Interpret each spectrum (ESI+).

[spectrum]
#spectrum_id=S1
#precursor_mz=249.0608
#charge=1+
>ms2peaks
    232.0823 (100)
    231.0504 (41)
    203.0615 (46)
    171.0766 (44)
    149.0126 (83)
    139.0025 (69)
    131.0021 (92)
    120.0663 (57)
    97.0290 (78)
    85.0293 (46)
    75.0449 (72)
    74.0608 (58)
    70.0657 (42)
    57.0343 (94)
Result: Precursor loses H2O to 231.0504. Fragments with one fitting formula: 171.0766 C7H11N2O3+, 97.0290 C5H5O2+, 85.0293 C4H5O2+, 74.0608 C3H8NO+, 70.0657 C4H8N+, 57.0343 C3H5O+. Often a marker: 70.0657 (proline immonium); isomers are possible. tR 3.1 min.

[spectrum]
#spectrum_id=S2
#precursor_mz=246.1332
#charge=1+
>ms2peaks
    228.1246 (42) "C11H18NO4+ (loss of H2O)"
    228.1064 (39)
    228.0869 (79)
    210.0957 (62)
    200.0923 (97) "C9H14NO4+ (loss of C2H6O)"
    198.0958 (75)
    192.0849 (39)
    180.0849 (51)
    168.0656 (53) "C8H10NO3+ (loss of C3H10O2)"
    130.0503 (39) "C5H8NO3+"
    126.0554 (100) "C6H8NO2+"
    97.0292 (40) "C5H5O2+"
    86.0972 (50) "C5H12N+"
    84.0451 (83) "C4H6NO+"
Result: Best ion formula, uncertain: C11H20NO5+. tR 3.1 min.

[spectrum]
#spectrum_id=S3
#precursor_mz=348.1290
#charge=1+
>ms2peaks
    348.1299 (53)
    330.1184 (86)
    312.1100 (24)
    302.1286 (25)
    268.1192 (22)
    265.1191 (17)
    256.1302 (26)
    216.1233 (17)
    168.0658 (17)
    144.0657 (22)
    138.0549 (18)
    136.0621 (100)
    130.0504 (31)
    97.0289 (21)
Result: Best ion formula, uncertain: C14H22NO9+. This ion alone may not settle the call. tR 3.1 min.

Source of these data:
Source given for the study: cereal vinegar sediment (food)
Instrument: Q Exactive HF-X
This injection: extract: 80% methanol; material: cereal vinegar sediment; method: positive mode, HSS T3, Q Exactive HF-X
Dataset: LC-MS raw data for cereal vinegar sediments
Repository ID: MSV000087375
